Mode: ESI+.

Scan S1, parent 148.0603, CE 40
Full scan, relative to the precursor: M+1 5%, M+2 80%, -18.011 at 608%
- dominant: 84.0443 [C4H6NO+]
- major: 69.0335 [C4H5O+] / 102.0549 [C4H8NO2+] / 130.0864 / 148.0601 [precursor]
- minor: 60.0446 [C2H6NO+] / 67.9442 / 74.0240 [C2H4NO2+] / 84.0809 / 125.0501 / 130.0497 [C5H8NO3+] / 141.8908
Interpretation: Likely glutamic acid, NC(CCC(=O)O)C(=O)O or a close isomer (C5H9NO4, [M+H]+). Estimated probability 0.75. Elutes at 7.1 min.
Ranked candidates for C5H9NO4 [M+H]+: glutamic acid, NC(CCC(=O)O)C(=O)O (0.43); none of these (0.57)

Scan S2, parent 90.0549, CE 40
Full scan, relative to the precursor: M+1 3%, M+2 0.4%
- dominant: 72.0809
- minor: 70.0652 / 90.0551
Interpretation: Composition C3H8NO2+; not identified further. Some main peaks are unassigned, so the spectrum may be mixed. Elutes at 7.0 min.

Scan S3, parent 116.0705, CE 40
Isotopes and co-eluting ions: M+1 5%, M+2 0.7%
- dominant: 70.0652 [C4H8N+]
- major: 116.0706 [precursor]
- trace: 58.0654
Interpretation: [M+H]+ of C5H9NO2; best candidate, uncertain: Proline, O=C(O)C1CCCN1. Estimated probability 0.59. Elutes at 7.0 min.
Ranked candidates for C5H9NO2 [M+H]+: Proline, O=C(O)C1CCCN1 (0.59); none of these (0.41)

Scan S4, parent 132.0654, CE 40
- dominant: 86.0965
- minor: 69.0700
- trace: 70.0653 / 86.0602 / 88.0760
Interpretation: Ion formula probably C5H10NO3+. Some main peaks are unassigned, so the spectrum may be mixed. The spectrum may be mixed. Elutes at 7.0 min.

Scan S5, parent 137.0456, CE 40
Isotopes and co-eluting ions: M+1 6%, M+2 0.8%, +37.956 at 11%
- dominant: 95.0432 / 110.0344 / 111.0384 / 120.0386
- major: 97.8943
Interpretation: Ion C5H5N4O+, likely [M+H]+ of C5H4N4O; structure open. Some main peaks are unassigned, so the spectrum may be mixed. Elutes at 6.8 min.

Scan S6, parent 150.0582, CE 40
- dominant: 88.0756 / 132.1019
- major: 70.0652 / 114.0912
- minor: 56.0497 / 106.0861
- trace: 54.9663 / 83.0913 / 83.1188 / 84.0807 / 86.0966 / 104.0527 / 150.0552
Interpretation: Small ions: 88.0756 C4H10NO+, 70.0652 C4H8N+. Possible markers: 70.0652 (proline immonium). The spectrum may be mixed. Elutes at 7.1 min.

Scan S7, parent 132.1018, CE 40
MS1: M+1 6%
- dominant: 86.0964 [C5H12N+]
- minor: 69.0699 [C5H9+] / 132.1019 [precursor]
- trace: 86.0602 / 88.0759
Interpretation: [M+H]+ of C6H13NO2; a weak lead is Isoleucine, CCC(C)C(N)C(=O)O or something close to it. Estimated probability 0.53. Elutes at 6.9 min.
Ranked candidates for C6H13NO2 [M+H]+: Isoleucine, CCC(C)C(N)C(=O)O (0.32); Leucine, CC(C)CC(N)C(=O)O (0.09); Norleucine, CCCCC(N)C(=O)O (0.03); none of these (0.56)

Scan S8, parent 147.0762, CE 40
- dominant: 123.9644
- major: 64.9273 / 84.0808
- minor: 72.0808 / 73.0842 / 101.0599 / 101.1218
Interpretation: Composition C5H11N2O3+; not identified further. Some main peaks are unassigned, so the spectrum may be mixed. The spectrum may be mixed. Elutes at 7.0 min.

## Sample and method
Sample origin: Mus musculus
Mass spectrometer: Thermo Q Exactive Orbitrap
Genotype: myeloid Arg1 knockout (LysM-Cre; Arg1fl/fl)
Material: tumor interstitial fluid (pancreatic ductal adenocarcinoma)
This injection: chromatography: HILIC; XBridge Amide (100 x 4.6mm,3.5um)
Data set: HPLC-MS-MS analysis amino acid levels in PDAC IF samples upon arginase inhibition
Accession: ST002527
